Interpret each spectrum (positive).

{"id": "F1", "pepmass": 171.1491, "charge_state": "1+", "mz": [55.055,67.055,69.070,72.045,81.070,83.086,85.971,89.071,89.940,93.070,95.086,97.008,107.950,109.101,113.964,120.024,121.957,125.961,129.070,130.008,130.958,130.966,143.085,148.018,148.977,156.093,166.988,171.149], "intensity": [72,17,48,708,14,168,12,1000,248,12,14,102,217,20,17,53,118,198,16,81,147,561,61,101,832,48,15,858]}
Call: Small ions: 89.071 C3H9N2O+, 83.086 C6H11+, 72.045 C3H6NO+, 55.055 C4H7+. Observed at 5.1 min.

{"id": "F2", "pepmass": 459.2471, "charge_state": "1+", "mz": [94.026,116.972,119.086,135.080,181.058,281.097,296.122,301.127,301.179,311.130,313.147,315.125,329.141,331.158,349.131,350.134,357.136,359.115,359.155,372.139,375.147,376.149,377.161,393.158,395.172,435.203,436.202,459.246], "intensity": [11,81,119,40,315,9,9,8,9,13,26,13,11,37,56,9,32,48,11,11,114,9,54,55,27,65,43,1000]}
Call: Small ions: 135.080 C9H11O+, 119.086 C9H11+. Observed at 4.9 min.

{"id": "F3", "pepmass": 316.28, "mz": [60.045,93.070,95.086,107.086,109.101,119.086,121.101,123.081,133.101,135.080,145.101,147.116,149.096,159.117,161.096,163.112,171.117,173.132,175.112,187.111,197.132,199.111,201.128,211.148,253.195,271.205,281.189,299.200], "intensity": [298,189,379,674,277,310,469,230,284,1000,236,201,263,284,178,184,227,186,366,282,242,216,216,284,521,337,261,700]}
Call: Small ions: 109.101 C8H13+, 107.086 C8H11+, 95.086 C7H11+, 93.070 C7H9+, 60.045 C2H6NO+. Observed at 4.8 min.

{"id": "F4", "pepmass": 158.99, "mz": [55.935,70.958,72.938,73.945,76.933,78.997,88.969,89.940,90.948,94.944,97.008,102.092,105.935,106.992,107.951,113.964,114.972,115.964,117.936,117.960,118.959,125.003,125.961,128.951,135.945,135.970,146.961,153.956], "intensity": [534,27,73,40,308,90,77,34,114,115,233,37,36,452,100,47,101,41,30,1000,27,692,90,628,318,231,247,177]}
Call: Reads as inorganic or metal-containing ion. Confidence 0.80. Observed at 5.1 min.

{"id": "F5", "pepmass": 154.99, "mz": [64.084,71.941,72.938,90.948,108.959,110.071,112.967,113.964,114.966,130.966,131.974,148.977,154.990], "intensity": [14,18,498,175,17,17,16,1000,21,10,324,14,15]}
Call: Reads as inorganic or metal-containing ion. Confidence 0.80. Observed at 5.0 min.

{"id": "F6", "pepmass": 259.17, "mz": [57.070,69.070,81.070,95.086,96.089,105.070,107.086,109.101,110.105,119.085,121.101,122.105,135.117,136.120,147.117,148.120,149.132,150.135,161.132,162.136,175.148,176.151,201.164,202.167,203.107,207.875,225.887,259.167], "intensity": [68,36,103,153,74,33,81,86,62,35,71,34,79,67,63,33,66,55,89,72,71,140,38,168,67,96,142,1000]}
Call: Small ions: 161.132 C12H17+, 147.117 C11H15+, 119.085 C9H11+, 109.101 C8H13+, 107.086 C8H11+, 105.070 C8H9+, 95.086 C7H11+, 81.070 C6H9+, 69.070 C5H9+, 57.070 C4H9+. Observed at 5.0 min.

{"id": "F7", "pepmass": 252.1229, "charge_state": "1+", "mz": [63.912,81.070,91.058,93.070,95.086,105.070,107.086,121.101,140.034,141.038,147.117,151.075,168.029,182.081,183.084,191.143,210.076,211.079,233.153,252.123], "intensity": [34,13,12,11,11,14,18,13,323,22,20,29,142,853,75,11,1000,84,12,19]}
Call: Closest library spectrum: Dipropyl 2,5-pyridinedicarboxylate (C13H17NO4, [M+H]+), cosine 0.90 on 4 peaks; too weak to name it. Small ions: 140.034 C6H6NO3+. Observed at 4.5 min.

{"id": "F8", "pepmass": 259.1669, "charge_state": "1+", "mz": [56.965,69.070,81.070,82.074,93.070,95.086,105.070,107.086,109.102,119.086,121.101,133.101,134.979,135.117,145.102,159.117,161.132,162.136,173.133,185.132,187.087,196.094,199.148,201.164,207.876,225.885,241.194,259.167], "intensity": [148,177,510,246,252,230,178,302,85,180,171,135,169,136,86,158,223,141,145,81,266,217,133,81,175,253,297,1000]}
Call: Small ions: 161.132 C12H17+, 119.086 C9H11+, 109.102 C8H13+, 107.086 C8H11+, 105.070 C8H9+, 95.086 C7H11+, 93.070 C7H9+, 81.070 C6H9+, 69.070 C5H9+. Observed at 4.7 min.

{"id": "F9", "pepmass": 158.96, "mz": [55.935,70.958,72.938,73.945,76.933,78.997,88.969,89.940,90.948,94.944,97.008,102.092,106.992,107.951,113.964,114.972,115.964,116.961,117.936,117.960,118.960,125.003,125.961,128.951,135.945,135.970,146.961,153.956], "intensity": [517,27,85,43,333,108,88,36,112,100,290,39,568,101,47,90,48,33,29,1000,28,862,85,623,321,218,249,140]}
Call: Probably not a sample metabolite as such: calcium adduct ion, CaC4H2NO2Na+. Confidence 0.69. Observed at 5.1 min.

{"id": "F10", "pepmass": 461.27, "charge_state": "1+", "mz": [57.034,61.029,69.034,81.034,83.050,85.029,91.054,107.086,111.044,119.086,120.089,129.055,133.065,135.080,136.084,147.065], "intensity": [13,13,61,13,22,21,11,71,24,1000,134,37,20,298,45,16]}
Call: Small ions: 135.080 C9H11O+, 119.086 C9H11+, 107.086 C8H11+, 69.034 C4H5O+. Observed at 4.8 min.

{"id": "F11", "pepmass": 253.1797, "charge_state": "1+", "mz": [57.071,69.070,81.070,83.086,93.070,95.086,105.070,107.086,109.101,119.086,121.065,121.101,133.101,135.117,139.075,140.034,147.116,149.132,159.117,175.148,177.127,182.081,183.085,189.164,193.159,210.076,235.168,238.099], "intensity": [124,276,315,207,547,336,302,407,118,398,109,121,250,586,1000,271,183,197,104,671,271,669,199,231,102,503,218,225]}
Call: Small ions: 149.132 C11H17+, 147.116 C11H15+, 121.065 C8H9O+, 119.086 C9H11+, 109.101 C8H13+, 107.086 C8H11+, 105.070 C8H9+, 95.086 C7H11+, 93.070 C7H9+, 83.086 C6H11+, 81.070 C6H9+, 69.070 C5H9+. Observed at 4.6 min.

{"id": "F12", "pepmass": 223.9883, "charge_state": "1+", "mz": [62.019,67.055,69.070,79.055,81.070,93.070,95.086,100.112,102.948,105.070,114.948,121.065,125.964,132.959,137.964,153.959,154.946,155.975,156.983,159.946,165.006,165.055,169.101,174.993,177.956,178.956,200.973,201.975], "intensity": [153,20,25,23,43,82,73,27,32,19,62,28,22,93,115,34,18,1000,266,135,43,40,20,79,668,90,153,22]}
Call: Reads as inorganic or metal-containing ion. Confidence 0.80. Observed at 5.1 min.

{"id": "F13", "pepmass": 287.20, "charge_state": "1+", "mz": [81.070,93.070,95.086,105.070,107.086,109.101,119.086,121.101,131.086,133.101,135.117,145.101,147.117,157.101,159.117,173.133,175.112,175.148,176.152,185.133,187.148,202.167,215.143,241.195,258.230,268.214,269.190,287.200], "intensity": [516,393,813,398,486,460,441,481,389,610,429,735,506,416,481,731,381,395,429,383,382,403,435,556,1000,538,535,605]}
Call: Small ions: 173.133 C13H17+, 159.117 C12H15+, 157.101 C12H13+, 147.117 C11H15+, 145.101 C11H13+, 131.086 C10H11+, 119.086 C9H11+, 109.101 C8H13+, 107.086 C8H11+, 105.070 C8H9+, 95.086 C7H11+, 93.070 C7H9+, 81.070 C6H9+. Observed at 4.9 min.

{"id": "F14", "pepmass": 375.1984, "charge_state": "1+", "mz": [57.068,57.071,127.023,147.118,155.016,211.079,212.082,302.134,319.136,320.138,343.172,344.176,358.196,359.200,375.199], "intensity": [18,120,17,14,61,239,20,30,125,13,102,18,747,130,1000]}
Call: No confident match or formula. Observed at 4.7 min.

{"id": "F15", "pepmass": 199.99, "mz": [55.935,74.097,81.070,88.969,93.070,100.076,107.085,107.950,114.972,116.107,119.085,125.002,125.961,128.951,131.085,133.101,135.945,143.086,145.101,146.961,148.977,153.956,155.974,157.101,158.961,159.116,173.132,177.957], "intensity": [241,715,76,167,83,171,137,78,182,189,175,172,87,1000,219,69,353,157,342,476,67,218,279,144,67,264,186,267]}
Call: Probably not a sample metabolite as such: iron adduct ion, FeC4H13O3Cl+. Confidence 0.94. Observed at 4.6 min.

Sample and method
Sample origin: Euphorbiaceae
Acquired on: Q-Exactive Plus
Preparation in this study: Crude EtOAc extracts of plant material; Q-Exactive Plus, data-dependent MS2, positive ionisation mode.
Setting: New Caledonia
Extract: ethyl acetate
Method: Q-Exactive Plus, ddMS2, positive mode
Material: plant crude extract
Data set: New Caledonian Euphorbiaceae part1
Tags: euphorbiaceae, new-caledonia
Repository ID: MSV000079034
